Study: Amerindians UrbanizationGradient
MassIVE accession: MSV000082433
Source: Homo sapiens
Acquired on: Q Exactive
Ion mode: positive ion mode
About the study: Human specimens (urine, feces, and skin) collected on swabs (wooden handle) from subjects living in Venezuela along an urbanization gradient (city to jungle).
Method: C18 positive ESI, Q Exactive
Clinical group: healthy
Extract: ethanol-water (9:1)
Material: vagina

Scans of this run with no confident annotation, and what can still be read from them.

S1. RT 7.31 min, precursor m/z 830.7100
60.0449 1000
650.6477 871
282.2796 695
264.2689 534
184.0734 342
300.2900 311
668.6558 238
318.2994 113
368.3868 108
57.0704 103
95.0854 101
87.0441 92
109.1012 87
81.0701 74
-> Neutral losses: C6H10O5 to 668.6558, C6H12O6 to 650.6477. Fragments with one fitting formula: 109.1012 C8H13+, 95.0854 C7H11+, 87.0441 C4H7O2+, 81.0701 C6H9+, 60.0449 C2H6NO+, 57.0704 C4H9+. No confident formula. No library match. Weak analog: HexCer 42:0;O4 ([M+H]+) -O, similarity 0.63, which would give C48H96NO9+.

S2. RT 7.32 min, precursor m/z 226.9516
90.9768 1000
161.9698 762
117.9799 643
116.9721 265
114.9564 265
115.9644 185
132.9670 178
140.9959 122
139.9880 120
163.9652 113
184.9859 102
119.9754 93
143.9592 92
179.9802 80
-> Reads as inorganic or metal-containing ion. Estimated probability 0.80.

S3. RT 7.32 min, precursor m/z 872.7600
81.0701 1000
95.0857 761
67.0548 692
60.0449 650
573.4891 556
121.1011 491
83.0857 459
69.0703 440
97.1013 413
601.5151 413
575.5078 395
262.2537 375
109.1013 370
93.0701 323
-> Best ion formula, uncertain: C55H100NO6+. The selected precursor is its M+2 isotope peak. Estimated probability 0.77.
